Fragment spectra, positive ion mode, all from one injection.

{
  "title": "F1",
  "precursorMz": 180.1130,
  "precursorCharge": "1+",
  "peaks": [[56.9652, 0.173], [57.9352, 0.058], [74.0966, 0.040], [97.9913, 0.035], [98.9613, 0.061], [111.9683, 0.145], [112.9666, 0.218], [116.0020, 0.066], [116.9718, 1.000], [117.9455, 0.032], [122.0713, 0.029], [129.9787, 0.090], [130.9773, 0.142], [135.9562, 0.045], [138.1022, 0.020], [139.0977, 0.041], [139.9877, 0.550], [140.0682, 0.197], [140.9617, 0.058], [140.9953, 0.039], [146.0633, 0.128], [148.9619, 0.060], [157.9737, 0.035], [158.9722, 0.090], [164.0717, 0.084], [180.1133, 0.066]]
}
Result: Best ion formula, uncertain: C9H14N3O+. Another ion of the same compound would help confirm this. Some main peaks are unassigned, so the spectrum may be mixed. Observed at 484 s.

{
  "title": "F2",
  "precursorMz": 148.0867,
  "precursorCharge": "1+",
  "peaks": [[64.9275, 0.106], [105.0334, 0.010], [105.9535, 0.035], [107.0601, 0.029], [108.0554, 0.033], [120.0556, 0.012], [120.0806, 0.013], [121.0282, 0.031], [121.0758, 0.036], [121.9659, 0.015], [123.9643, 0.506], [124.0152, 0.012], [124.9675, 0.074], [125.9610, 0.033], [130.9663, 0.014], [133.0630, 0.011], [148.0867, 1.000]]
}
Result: Likely formula C8H9N3 ([M+H]+, ion C8H10N3+). Observed at 485 s.

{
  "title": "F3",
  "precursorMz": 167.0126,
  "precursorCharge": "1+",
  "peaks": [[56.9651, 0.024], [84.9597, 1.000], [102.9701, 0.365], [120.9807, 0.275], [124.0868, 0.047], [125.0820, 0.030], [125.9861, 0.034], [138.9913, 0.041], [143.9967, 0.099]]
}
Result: Likely inorganic or metal-containing ion. Observed at 489 s.

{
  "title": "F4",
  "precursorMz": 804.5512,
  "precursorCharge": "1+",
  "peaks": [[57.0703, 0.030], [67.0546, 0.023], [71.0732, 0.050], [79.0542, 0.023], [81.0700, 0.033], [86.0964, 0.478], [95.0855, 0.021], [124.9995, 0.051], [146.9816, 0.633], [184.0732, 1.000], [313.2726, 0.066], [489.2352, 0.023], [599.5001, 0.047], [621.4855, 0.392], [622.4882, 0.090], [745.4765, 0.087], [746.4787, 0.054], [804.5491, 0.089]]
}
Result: Best ion formula, uncertain: C44H80NNaO8P+. Observed at 490 s.
Peak assignments: 86.0964 = C5H12N+ | 146.9816 = C2H5NaO4P+ | 313.2726 = C19H37O3+ | 599.5001 = C37H68NaO4+ | 745.4765 = C41H71NaO8P+ (C3H9N lost) | 804.5491 = C44H80NNaO8P+ (precursor)

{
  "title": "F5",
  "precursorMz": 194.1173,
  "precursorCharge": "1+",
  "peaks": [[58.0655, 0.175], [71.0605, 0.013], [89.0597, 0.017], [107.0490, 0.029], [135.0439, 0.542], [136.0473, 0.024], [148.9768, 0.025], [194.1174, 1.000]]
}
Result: Likely formula C11H16NO2 ([M]+, ion C11H16NO2+). Observed at 490 s.
Chance of each structure for C11H16NO2 [M]+: (4-carboxyphenyl)methyl-trimethylazanium, C[N+](C)(C)Cc1ccc(C(=O)O)cc1, p=0.56 | (3-carboxyphenyl)methyl-trimethylazanium, C[N+](C)(C)Cc1cccc(C(=O)O)c1, p=0.06 | something else, p=0.38
Peak assignments: 58.0655 = C3H8N+ | 107.0490 = C7H7O+ (C4H9NO lost) | 135.0439 = C8H7O2+ (C3H9N lost) | 194.1174 = C11H16NO2+ (precursor)

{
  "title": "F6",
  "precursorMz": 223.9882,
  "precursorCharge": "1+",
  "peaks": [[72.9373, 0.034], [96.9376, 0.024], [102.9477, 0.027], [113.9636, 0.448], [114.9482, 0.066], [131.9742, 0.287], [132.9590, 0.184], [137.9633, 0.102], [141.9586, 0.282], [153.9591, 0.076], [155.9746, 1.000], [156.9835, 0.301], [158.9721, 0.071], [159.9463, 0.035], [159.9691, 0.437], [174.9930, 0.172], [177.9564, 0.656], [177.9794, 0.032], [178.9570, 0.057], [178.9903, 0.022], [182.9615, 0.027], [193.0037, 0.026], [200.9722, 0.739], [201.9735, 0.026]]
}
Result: Likely inorganic or metal-containing ion. Observed at 481 s.

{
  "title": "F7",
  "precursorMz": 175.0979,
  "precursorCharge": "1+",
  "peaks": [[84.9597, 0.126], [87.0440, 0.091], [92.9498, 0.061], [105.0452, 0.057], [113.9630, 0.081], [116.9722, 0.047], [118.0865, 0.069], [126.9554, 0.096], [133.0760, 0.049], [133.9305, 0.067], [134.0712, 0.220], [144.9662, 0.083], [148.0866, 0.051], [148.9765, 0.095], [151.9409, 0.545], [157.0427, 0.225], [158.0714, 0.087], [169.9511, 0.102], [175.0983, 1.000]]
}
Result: The ion is C9H11N4+. A better scan would help confirm this. Observed at 486 s.

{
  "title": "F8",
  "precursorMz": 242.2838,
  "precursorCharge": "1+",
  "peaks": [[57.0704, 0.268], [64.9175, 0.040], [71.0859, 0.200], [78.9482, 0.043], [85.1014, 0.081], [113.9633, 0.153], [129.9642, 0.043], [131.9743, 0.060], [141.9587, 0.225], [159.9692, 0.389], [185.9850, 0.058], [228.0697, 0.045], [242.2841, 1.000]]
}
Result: The ion is C16H36N+. A better scan would help confirm this. Observed at 490 s.

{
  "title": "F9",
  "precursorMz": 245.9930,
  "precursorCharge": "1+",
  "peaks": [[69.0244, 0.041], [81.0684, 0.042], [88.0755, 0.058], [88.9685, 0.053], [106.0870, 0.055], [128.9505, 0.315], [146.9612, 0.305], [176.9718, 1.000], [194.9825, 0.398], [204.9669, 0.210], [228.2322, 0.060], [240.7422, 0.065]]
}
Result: Likely inorganic or metal-containing ion. Observed at 486 s.

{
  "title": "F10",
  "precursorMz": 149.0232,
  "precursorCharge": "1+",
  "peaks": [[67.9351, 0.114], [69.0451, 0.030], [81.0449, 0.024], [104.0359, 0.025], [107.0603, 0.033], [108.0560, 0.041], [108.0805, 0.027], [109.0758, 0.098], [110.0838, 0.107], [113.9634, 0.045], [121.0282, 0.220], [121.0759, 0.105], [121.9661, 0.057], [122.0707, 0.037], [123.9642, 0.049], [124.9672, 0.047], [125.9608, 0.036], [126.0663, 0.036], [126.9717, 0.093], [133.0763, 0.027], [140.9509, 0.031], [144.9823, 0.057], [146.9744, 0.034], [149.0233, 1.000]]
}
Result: Best ion formula, uncertain: C8H5O3+. Observed at 486 s.

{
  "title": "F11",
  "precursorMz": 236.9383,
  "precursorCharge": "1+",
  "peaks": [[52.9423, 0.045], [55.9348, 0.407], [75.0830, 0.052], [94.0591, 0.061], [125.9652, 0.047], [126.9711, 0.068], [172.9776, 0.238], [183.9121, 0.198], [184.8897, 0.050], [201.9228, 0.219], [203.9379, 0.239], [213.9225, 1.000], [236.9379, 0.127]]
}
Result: Likely inorganic or metal-containing ion. Observed at 491 s.

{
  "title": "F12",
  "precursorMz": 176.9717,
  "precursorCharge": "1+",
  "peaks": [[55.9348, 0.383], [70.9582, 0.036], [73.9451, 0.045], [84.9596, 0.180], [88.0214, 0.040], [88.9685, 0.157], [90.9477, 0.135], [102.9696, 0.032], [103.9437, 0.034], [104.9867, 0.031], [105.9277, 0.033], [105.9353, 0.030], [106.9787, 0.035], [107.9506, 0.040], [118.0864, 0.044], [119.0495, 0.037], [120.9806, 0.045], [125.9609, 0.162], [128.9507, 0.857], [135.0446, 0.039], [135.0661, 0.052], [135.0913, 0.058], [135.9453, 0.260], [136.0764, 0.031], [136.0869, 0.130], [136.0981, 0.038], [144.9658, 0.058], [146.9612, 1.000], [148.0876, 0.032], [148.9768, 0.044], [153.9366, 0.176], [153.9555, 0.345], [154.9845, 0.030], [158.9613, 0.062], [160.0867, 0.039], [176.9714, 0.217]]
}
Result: Likely inorganic or metal-containing ion. Observed at 486 s.

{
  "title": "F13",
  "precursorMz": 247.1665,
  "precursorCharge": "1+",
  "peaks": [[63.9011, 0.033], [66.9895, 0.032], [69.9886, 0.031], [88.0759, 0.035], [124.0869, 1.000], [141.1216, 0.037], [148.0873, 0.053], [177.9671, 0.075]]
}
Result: Best ion formula, uncertain: C12H19N6+. A better scan would help confirm this. Observed at 489 s.
Peak assignments: 124.0869 = C6H10N3+ | 148.0873 = C8H10N3+ (C4H9N3 lost)

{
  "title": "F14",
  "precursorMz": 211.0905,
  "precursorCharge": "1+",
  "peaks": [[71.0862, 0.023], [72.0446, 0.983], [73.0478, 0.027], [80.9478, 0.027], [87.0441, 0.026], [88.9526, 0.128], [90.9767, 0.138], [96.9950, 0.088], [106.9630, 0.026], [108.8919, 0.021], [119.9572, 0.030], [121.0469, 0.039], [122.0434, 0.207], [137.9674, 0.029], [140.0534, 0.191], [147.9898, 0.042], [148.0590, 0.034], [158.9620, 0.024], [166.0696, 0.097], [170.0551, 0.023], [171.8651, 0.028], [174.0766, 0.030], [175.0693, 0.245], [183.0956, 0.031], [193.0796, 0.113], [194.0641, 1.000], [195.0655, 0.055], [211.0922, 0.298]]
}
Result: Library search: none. Formula candidates: C10H15N2OS+ (43% of fragment height). If right, neutral C10H14N2OS, [M+H]+. Assuming C10H15N2OS+: main product ions: 194.0641 C10H12NOS+, 193.0796 C10H13N2S+, 140.0534 C7H10NS+, 72.0446 C3H6NO+. Losses from the precursor: NH3 to 194.0641, H2O to 193.0796. Observed at 486 s.

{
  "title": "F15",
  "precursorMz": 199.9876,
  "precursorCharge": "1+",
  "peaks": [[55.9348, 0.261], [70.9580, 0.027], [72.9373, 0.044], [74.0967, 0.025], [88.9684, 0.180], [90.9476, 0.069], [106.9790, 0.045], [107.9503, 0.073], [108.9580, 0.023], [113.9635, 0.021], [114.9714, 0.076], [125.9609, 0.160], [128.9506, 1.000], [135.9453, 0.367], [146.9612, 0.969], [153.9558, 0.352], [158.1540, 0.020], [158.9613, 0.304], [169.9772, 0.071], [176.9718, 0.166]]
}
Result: Likely inorganic or metal-containing ion. Observed at 488 s.

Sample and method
MS platform: Q Exactive
Sample metadata: method: Luna 1.6 um C18 PS; run type: blank
Dataset: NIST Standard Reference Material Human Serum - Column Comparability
Tags: GNPS, NIST, Serum, Chromatography
